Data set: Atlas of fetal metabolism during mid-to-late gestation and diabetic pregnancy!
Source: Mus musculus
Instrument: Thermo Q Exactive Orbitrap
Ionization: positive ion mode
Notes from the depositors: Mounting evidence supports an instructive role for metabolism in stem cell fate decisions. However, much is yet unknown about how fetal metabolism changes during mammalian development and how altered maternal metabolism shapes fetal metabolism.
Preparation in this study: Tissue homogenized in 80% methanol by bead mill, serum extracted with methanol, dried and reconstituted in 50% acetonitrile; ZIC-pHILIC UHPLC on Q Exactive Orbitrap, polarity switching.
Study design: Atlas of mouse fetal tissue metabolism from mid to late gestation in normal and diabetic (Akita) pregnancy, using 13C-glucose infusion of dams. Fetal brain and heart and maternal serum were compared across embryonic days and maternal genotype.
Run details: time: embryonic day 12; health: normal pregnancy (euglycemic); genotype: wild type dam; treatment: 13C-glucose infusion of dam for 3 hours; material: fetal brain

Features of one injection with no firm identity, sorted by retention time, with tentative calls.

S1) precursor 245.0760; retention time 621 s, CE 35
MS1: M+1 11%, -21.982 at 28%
1. [73.0105, 23]
2. [84.0106, 22]
3. [84.0450, 100] C4H6NO+
4. [116.0345, 31] C4H6NO3+
5. [134.0448, 87] C4H8NO4+
6. [208.9538, 30]
7. [233.2330, 26]
Call: Tentative composition C9H13N2O6+. Confidence 0.86.
Structure candidates for C9H12N2O6 [M+H]+, most likely first: PyroGlu-Asp, O=C(O)CC(NC(=O)C1CCC(=O)N1)C(=O)O: 0.16; other: 0.84

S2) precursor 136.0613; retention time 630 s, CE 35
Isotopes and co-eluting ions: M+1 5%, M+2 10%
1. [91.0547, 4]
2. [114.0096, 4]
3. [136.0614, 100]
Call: Tentative composition C5H6N5+. May be an in-source fragment.

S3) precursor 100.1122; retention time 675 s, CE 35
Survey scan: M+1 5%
1. [55.0549, 12] C4H7+ loss of C2H7N
2. [83.0859, 100] C6H11+ loss of NH3
3. [100.1122, 32] precursor
Call: Ion formula C6H14N+; adduct and structure open. A better scan would help confirm this. Confidence 0.98.

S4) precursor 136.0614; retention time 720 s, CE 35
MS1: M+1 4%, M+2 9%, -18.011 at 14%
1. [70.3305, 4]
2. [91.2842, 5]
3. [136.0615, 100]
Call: Ion formula C5H6N5+; adduct and structure open. May be an in-source fragment.

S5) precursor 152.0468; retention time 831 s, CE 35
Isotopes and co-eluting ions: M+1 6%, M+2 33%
1. [58.0658, 7] C3H8N+ loss of C3H3KO
2. [59.0736, 8]
3. [107.0967, 3]
4. [115.9926, 4]
5. [146.9241, 3]
6. [152.0468, 100] precursor
Call: Tentative composition C6H11KNO+. This ion alone may not settle the call. Confidence 0.82.

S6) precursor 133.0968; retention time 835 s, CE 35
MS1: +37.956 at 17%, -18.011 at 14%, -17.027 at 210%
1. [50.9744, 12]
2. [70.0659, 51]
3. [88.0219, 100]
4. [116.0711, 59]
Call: Ion C5H13N2O2+, likely [M+H]+ of C5H12N2O2; structure open. Some main peaks are unassigned, so the spectrum may be mixed.

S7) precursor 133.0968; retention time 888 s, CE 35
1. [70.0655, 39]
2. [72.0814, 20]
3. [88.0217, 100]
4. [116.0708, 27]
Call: Ion C5H13N2O2+, likely [M+H]+ of C5H12N2O2; structure open. Some main peaks are unassigned, so the spectrum may be mixed. The spectrum may be mixed.

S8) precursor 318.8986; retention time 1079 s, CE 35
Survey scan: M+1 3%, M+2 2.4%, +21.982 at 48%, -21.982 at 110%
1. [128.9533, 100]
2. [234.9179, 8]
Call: Likely inorganic or metal-containing ion. Confidence 0.80.
